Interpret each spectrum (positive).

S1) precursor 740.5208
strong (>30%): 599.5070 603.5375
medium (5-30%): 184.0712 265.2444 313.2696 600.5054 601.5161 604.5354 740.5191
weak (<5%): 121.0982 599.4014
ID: Best ion formula, uncertain: C41H75NO8P+. Retention time: 10.2 min.

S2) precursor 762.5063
strong (>30%): 184.0716 760.5852
medium (5-30%): 124.9986 164.0083 [C2H8NNaO4P+] 591.5347 [C38H71O4+] 592.5324 621.4845 758.5608 759.5689 762.5039 [C41H74NNaO8P+ precursor]
weak (<5%): 120.9633 622.4965
ID: Best ion formula, uncertain: C41H74NNaO8P+. This ion alone may not settle the call. Retention time: 10.7 min.

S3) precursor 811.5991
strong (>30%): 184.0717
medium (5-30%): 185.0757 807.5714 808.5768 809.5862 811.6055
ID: A weak lead: PC 38:4, C46H84NO8P, [M+H]+. The selected precursor is its M+1 isotope peak. Retention time: 11.0 min.

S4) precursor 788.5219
strong (>30%): 184.0720 [C5H15NO4P+]
medium (5-30%): 185.0750 784.5877 785.5294 785.5818 786.5986 788.5202 [C45H75NO8P+ precursor]
weak (<5%): 164.0076 195.0032 [C5H8O6P+]
ID: Best ion formula, uncertain: C45H75NO8P+. Retention time: 11.1 min.

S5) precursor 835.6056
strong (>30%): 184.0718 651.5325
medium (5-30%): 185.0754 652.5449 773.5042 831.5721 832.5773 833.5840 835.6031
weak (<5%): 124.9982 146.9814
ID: Likely the lipid PC 40:6 (C48H84NO8P, [M+H]+). The selected precursor is its M+1 isotope peak. Retention time: 12.1 min.

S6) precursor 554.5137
strong (>30%): 252.2684 [C17H34N+] 264.2673 [C18H34N+] 536.5024 [C34H66NO3+ loss of H2O]
medium (5-30%): 265.2676 282.2765 [C18H36NO+] 283.2786 518.4907 [C34H64NO2+ loss of 2 H2O] 537.5057 538.5056 551.6354
weak (<5%): 254.2466 [C16H32NO+] 506.4902 [C33H64NO2+ loss of CH4O2]
ID: A weak lead: Cer 34:1;O3, C34H67NO4, [M+H]+. Retention time: 12.0 min.

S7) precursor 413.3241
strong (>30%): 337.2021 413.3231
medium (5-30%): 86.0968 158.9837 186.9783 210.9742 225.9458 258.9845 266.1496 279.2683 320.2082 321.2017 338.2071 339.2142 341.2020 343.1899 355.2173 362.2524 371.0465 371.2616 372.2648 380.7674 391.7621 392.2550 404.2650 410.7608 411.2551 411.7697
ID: No annotation. Retention time: 10.4 min.

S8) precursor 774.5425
strong (>30%): 184.0721 [C5H15NO4P+] 385.2741 [C25H37O3+] 772.5859 774.5504
medium (5-30%): 86.0955 [C5H12N+] 195.0010 386.2764 390.2726 [C20H41NO4P+] 595.4700 630.5546 633.5262 634.5197 [C42H68NO3+] 770.5308 771.5273 771.5936
weak (<5%): 146.9801 389.3043 [C25H41O3+] 391.2781 603.5321 [C39H71O4+]
ID: Best ion formula, uncertain: C45H77NO7P+. Retention time: 11.2 min.

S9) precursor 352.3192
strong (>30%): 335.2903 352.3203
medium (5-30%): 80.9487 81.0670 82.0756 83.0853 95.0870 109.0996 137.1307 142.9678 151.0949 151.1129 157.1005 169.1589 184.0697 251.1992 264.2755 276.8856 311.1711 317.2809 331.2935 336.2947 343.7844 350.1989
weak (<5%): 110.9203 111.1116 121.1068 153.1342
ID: Best ion formula, uncertain: C22H42NO2+. Retention time: 10.0 min.

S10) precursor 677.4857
strong (>30%): 184.0738 677.4853 [C35H70N2O8P+ precursor]
medium (5-30%): 91.0550 109.0968 125.0022 137.0575 148.9736 [C2H2N2O4P+] 150.0954 177.0528 [C10H9O3+] 184.0044 185.0732 186.0798 225.1077 227.0319 260.2204 [C14H30NO3+] 270.9782 314.2714 341.3232 348.1938 474.4885 491.3660 492.3765 [C26H55NO5P+] 550.1411 575.5740 577.5283 578.6153 636.0723 638.2284
ID: Best ion formula, uncertain: C35H70N2O8P+. Retention time: 10.2 min.

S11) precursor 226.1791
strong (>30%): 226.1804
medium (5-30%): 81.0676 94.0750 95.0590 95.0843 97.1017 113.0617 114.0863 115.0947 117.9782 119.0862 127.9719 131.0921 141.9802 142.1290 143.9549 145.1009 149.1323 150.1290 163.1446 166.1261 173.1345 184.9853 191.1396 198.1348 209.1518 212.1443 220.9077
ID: Best ion formula, uncertain: C13H24NO2+. Retention time: 10.9 min.

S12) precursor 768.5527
strong (>30%): 184.0730 [C5H15NO4P+]
medium (5-30%): 164.0082 341.3039 [C21H41O3+] 592.5331 593.5411 625.5256 626.5171 627.5450 [C38H76O4P+] 628.5378 [C37H75NO4P+] 723.4892 [C41H72O8P+ loss of C2H7N] 765.4954 766.5342
weak (<5%): 128.0671 146.9819 184.0031 313.2708 [C19H37O3+] 377.0558 574.4352 [C35H61NO3P+] 593.5755 629.5260 [C37H74O5P+] 630.5686
ID: Best ion formula, uncertain: C43H79NO8P+. Likely class: Glycerophospholipids. Retention time: 10.0 min.

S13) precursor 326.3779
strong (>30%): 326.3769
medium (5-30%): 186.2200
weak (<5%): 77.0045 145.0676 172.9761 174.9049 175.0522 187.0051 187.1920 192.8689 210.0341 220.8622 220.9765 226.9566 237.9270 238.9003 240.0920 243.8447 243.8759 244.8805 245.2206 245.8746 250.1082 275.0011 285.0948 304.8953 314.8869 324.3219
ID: [M]+ of C22H48N; a weak lead is Didecyl-dimethylammonium, CCCCCCCCCC[N+](C)(C)CCCCCCCCCC or something close to it. Retention time: 9.5 min.

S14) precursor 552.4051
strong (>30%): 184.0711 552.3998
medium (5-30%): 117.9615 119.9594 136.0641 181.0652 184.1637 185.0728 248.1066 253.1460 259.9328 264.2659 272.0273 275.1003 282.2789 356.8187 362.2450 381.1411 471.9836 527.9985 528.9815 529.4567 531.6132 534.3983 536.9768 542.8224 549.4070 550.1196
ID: Best ion formula, uncertain: C28H59NO7P+. A better scan would help confirm this. Retention time: 10.1 min.

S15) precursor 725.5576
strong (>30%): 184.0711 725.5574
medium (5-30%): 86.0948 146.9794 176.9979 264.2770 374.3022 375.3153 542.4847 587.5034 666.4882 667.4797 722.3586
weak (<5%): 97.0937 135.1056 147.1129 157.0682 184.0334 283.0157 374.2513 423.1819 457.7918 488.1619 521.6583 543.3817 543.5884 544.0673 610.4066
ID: Best ion formula, uncertain: C41H78N2O6P+. Retention time: 10.0 min.

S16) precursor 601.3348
strong (>30%): 341.3020 [C21H41O3+] 583.3230 [C27H52O11P+ loss of H2O]
medium (5-30%): 117.0898 [C6H13O2+] 177.1096 184.0732 261.0381 [C13H9O6+] 263.2485 335.0788 342.2990 343.3138 501.6922 516.7866 565.3124 [C27H50O10P+ loss of 2 H2O] 583.4406 584.3276 584.4404 597.0035 598.3329 601.3268 [C27H54O12P+ precursor]
weak (<5%): 321.1613 355.2130 407.8082 429.3243 510.7986 524.2220 568.0110 597.8283 599.2518
ID: A weak lead: LPI 18:0, C27H53O12P, [M+H]+. Retention time: 9.4 min.

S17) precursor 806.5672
strong (>30%): 184.0714 [C5H15NO4P+]
medium (5-30%): 185.0754 198.9734 366.1310 804.5492 806.5645 [C46H81NO8P+ precursor]
weak (<5%): 146.9812 283.9977 625.5097 804.6086
ID: C46H81NO8P+; most likely C46H80NO8P as [M+H]+. No structure assigned. Likely class: Glycerophospholipids. Retention time: 10.2 min.

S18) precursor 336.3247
strong (>30%): 319.2963 [C22H39O+ loss of NH3] 336.3252 [C22H42NO+ precursor]
medium (5-30%): 83.0864 111.1064 114.0949 123.0377 123.1128 128.1038 135.1167 [C10H15+] 137.1277 138.1054 142.1230 [C8H16NO+] 151.1148 169.1529 170.1507 210.1925 226.2138 240.2268 261.2567 [C19H33+ loss of C3H9NO] 301.2881 [C22H37+ loss of H2O + NH3] 302.2932 320.3048 334.3354
weak (<5%): 85.0904 121.1021 195.1961 250.0610 273.2592
ID: Best ion formula, uncertain: C22H42NO+. Retention time: 11.3 min.

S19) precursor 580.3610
strong (>30%): 439.3396 [C26H47O5+] 440.3407 580.3628 [C28H55NO9P+ precursor]
medium (5-30%): 85.1030 125.0803 142.0905 154.0853 [C8H12NO2+] 176.9768 179.1456 196.0627 211.1823 240.0460 293.0131 309.1527 310.3067 314.2280 382.2580 [C21H36NO5+] 395.3118 [C24H43O4+] 412.9565 416.7758 417.2839 475.2101 486.2412 505.3824 532.1709 562.3460 [C28H53NO8P+ loss of H2O] 577.3793 578.5184
ID: Best ion formula, uncertain: C28H55NO9P+. Retention time: 9.7 min.

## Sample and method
Source: Mus musculus
MS platform: Bruker impact HD (Q-TOF)
Study design: Untargeted metabolomics of maternal and fetal samples from mice at embryonic day 15.5 in a maternal immune stimulation (MIA) pregnancy model.
Time: embryonic day 15.5
Title: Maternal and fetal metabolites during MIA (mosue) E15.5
